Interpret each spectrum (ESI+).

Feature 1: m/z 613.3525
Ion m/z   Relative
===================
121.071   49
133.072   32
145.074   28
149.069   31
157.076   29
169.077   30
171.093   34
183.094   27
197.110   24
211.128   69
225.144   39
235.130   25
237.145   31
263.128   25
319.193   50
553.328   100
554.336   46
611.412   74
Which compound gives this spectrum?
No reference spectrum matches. Formula: undetermined. Small ions: 157.076 C10H9N2+. It comes off at 7.3 min.

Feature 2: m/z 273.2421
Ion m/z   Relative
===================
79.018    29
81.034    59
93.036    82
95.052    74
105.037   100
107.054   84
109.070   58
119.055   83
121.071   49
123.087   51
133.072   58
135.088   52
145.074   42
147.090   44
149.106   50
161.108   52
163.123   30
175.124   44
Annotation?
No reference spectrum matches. Formula: undetermined. It comes off at 7.3 min.

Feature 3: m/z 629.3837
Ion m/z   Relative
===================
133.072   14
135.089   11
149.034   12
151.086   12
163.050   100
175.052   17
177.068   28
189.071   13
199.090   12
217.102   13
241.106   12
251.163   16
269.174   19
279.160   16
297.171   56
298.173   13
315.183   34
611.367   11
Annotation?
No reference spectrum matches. Formula: undetermined. It comes off at 7.3 min.

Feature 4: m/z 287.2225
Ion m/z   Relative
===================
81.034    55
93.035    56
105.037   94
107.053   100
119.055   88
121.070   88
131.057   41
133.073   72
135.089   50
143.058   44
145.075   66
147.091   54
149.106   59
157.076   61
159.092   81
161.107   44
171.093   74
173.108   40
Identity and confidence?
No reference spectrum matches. Formula: undetermined. Small ions: 161.107 C10H13N2+, 157.076 C10H9N2+, 81.034 C5H5O+. It comes off at 7.3 min.

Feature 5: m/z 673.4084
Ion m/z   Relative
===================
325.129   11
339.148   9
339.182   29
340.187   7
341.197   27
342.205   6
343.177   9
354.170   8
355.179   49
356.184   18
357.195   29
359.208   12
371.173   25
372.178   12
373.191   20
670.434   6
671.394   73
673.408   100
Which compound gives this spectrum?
Tentative composition C40H58NaO7+. Another ion of the same compound would help confirm this. It comes off at 7.4 min.

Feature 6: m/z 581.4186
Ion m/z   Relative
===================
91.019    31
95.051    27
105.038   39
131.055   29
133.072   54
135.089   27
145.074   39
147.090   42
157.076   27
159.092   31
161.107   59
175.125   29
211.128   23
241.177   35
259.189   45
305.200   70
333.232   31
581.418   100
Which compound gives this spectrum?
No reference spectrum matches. Formula: undetermined. Small ions: 161.107 C10H13N2+, 157.076 C10H9N2+. It comes off at 7.4 min.

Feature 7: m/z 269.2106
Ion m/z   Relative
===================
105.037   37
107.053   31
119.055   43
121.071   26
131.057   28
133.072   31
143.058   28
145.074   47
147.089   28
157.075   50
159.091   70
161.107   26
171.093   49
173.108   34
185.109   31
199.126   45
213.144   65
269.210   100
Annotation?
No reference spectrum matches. Formula: undetermined. It comes off at 7.5 min.

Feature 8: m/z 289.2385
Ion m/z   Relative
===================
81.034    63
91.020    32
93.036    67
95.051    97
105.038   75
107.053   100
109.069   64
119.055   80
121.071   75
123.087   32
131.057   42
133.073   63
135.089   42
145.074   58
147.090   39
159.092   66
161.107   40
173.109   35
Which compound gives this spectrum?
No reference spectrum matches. Formula: undetermined. Small ions: 161.107 C10H13N2+, 81.034 C5H5O+. It comes off at 7.6 min.

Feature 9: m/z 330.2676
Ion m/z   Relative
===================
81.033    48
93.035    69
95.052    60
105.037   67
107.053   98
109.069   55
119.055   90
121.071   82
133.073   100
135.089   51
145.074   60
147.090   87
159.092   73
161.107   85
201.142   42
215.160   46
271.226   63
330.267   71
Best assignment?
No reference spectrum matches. Formula: undetermined. Small ions: 81.033 C5H5O+. It comes off at 7.6 min.

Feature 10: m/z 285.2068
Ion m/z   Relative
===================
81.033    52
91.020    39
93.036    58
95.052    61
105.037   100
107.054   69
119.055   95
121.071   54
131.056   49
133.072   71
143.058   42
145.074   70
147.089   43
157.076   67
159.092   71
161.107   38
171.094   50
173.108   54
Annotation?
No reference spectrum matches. Formula: undetermined. Small ions: 161.107 C10H13N2+, 157.076 C10H9N2+. It comes off at 7.6 min.

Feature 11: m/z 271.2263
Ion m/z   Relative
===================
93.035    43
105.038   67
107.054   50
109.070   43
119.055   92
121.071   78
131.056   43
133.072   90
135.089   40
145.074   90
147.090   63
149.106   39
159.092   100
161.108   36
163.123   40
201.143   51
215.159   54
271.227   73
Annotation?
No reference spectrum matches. Formula: undetermined. It comes off at 7.7 min.

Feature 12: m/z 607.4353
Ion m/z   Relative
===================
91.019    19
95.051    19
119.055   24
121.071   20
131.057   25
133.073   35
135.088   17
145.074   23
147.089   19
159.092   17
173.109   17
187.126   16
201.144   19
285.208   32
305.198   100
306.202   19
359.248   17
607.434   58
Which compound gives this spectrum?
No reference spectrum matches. Formula: undetermined. It comes off at 7.7 min.

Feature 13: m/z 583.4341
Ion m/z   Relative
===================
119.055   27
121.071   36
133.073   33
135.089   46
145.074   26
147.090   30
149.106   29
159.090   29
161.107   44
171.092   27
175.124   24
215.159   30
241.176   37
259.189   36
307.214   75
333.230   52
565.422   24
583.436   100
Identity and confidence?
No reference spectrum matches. Formula: undetermined. Precursor loses H2O to 565.422. Small ions: 161.107 C10H13N2+. It comes off at 7.7 min.

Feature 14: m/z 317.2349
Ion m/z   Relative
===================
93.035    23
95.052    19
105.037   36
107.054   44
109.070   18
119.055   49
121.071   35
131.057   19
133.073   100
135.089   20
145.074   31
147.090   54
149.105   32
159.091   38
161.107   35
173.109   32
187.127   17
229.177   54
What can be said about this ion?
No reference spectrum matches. Formula: undetermined. Small ions: 161.107 C10H13N2+. It comes off at 7.8 min.

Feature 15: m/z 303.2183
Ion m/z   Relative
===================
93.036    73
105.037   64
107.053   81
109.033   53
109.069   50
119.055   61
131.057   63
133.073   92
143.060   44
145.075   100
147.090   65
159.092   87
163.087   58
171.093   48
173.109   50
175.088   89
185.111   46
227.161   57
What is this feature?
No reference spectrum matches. Formula: undetermined. It comes off at 7.8 min.

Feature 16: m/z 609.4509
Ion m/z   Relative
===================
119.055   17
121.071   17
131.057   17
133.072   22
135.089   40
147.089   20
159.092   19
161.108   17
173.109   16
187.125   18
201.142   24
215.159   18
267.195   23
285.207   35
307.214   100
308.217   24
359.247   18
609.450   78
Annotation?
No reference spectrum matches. Formula: undetermined. Small ions: 161.108 C10H13N2+. It comes off at 8.0 min.

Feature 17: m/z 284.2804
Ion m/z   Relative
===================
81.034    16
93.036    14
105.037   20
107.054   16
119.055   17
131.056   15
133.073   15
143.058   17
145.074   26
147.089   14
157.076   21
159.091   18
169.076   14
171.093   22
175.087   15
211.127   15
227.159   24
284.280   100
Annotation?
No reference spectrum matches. Formula: undetermined. Small ions: 81.034 C5H5O+. It comes off at 8.0 min.

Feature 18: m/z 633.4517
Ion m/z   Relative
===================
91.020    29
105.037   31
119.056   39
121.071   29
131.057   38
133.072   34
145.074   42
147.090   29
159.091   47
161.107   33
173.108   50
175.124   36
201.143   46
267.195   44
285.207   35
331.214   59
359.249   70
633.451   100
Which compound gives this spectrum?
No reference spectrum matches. Formula: undetermined. Small ions: 161.107 C10H13N2+. It comes off at 8.0 min.

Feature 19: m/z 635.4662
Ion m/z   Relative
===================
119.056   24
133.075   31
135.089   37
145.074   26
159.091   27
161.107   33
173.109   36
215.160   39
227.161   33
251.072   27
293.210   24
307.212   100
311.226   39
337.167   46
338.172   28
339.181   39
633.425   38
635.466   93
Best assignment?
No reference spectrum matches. Formula: undetermined. Small ions: 161.107 C10H13N2+. It comes off at 8.3 min.

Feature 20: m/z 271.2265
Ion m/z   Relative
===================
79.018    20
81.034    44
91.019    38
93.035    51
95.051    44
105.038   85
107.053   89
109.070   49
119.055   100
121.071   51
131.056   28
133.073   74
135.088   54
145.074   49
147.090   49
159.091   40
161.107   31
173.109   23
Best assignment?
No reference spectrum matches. Formula: undetermined. It comes off at 8.3 min.

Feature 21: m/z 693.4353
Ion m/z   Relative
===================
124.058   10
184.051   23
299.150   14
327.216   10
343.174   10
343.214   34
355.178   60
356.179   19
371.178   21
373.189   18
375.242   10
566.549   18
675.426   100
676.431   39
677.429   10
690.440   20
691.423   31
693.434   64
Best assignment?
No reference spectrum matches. Formula: undetermined. It comes off at 8.4 min.

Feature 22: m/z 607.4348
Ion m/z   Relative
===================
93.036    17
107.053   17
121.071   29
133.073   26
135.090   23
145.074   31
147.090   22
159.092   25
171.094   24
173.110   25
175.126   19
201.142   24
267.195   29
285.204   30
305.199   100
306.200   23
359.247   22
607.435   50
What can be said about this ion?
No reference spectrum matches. Formula: undetermined. It comes off at 8.4 min.

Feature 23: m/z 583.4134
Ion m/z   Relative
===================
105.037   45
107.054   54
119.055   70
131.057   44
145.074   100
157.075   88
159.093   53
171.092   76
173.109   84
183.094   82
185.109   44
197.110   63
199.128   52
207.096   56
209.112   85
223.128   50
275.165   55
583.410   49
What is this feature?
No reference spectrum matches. Formula: undetermined. Small ions: 171.092 C11H11N2+, 157.075 C10H9N2+. It comes off at 8.4 min.

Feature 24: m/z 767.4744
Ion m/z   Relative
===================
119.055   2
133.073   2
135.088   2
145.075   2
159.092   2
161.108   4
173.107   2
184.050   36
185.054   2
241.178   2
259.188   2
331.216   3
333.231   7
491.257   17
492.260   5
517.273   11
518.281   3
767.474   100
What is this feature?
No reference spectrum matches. Formula: undetermined. Small ions: 173.107 C11H13N2+, 161.108 C10H13N2+. It comes off at 8.5 min.

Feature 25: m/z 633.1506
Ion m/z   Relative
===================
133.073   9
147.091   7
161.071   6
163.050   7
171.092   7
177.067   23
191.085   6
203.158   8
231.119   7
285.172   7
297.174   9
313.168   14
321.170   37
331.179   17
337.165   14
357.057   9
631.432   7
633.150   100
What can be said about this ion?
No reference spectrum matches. Formula: undetermined. Small ions: 171.092 C11H11N2+. It comes off at 8.5 min.

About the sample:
Source: Sarcophyton glaucum
Instrument: maXis
Study design: Soft coral Sarcophyton colonies were collected at many reef sites and extracted for untargeted LC-MS/MS metabolomics. The design allows comparison of chemistry between two species and between genetic clades of S. glaucum.
Genotype: clade D
Extract: dichloromethane-methanol (1:1)
Latitude and longitude as deposited: 7.08 N, 134.26 E
Method: C18 reverse phase, ESI positive, maXis
Material: soft coral tissue, dried
Dataset: Sarcophyton coral samples from Palau
